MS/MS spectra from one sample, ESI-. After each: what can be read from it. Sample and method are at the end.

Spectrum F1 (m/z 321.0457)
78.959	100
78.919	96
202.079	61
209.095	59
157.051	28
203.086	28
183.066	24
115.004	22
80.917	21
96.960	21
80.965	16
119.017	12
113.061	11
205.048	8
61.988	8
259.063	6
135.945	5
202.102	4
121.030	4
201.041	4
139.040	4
Fragments with one fitting formula: 157.051 C7H9O4-, 115.004 C4H3O4-, 113.061 C6H9O2-. The spectrum may be mixed. tR 46 s. Collision energy 30.

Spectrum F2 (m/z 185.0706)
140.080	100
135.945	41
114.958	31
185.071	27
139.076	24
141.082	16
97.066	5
Fragments with one fitting formula: 139.076 C8H11O2-. The spectrum may be mixed. tR 53 s. Collision energy 30.

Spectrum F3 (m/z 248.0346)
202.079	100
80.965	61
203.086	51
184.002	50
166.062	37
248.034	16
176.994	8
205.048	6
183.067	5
Ion C7H10N3O5S-, likely [M-H]- of C7H11N3O5S; structure open. The spectrum may be mixed. tR 53 s. Collision energy 30.

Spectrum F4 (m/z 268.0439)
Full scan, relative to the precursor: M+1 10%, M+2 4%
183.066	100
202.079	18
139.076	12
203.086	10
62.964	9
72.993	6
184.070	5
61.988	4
Fragments with one fitting formula: 72.993 C2HO3-. tR 46 s. Collision energy 30.

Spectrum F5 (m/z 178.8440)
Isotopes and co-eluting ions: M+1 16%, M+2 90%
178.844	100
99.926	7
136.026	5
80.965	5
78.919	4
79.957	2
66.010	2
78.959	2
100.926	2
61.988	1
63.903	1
Reads as inorganic or metal-containing ion. tR 47 s. Collision energy 30.

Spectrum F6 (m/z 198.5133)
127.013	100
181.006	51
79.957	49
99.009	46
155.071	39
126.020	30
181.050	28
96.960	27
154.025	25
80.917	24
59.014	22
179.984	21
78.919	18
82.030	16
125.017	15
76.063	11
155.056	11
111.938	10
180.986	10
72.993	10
Unknown. The spectrum may be mixed. tR 52 s. Collision energy 30.

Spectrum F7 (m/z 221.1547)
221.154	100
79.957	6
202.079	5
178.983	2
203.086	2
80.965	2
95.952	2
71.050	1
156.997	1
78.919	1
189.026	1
The ion is C14H21O2-. Possibly formed in the source. The spectrum may be mixed. tR 52 s. Collision energy 30.

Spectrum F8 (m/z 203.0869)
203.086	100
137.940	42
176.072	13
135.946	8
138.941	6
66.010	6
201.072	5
Tentative composition C16H11-. Possibly formed in the source. tR 47 s. Collision energy 30.

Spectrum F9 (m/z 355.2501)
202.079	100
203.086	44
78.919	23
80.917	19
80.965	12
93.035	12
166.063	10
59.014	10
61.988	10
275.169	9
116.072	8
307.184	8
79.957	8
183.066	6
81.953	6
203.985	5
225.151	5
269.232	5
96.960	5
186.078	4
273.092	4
Fragments with one fitting formula: 116.072 C5H10NO2-, 93.035 C6H5O-, 59.014 C2H3O2-. tR 48 s. Collision energy 30.

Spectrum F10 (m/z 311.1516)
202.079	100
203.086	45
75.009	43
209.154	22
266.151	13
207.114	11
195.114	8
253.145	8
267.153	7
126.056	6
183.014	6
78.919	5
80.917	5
Fragments with one fitting formula: 126.056 C6H8NO2-, 75.009 C2H3O3-. The spectrum may be mixed. tR 48 s. Collision energy 30.

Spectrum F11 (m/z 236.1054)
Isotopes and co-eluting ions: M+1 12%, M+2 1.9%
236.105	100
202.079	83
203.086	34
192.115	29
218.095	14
Neutral losses: H2O to 218.095, CO2 to 192.115. tR 52 s. Collision energy 30.

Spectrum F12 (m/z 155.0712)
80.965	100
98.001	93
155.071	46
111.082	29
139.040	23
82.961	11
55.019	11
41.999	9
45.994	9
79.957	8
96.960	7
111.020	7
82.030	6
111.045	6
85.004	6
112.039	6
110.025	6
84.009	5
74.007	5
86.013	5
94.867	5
Tentative composition C8H11O3-. tR 47 s. Collision energy 30.
Possible structures for C8H12O3 [M-H]- (probability): 3-tert-butyloxolane-2,5-dione, CC(C)(C)C1CC(=O)OC1=O 0.11; 2-tert-butyl-4-hydroxy-2H-furan-5-one, CC(C)(C)C1C=C(O)C(=O)O1 0.03; something else 0.86
Assigned peaks: 55.019 C3H3O- loss of C5H8O2; 98.001 C4H2O3-•; 111.045 C6H7O2- loss of C2H4O; 111.082 C7H11O- loss of CO2; 139.040 C7H7O3- loss of CH4; 155.071 precursor

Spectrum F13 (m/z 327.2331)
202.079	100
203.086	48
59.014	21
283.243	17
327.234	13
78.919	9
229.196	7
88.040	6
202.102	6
Tentative composition C22H31O2-. This spectrum alone may not be enough to confirm it. tR 52 s. Collision energy 30.

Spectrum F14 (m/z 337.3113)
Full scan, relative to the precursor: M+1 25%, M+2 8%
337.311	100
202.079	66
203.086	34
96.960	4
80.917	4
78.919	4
The ion is C22H41O2-. tR 54 s. Collision energy 30.

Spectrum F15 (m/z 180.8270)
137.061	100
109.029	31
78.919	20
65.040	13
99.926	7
Not annotated. The spectrum may be mixed. tR 48 s. Collision energy 30.

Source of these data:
Mass spectrometer: Thermo Orbitrap Exploris 120
Run type: pooled QC
Sample: chromatography: HILIC; ACQUITY UPLC BEH Amide (150 x 2.1 mm, 1.7 μm); material: Tumor cells
Data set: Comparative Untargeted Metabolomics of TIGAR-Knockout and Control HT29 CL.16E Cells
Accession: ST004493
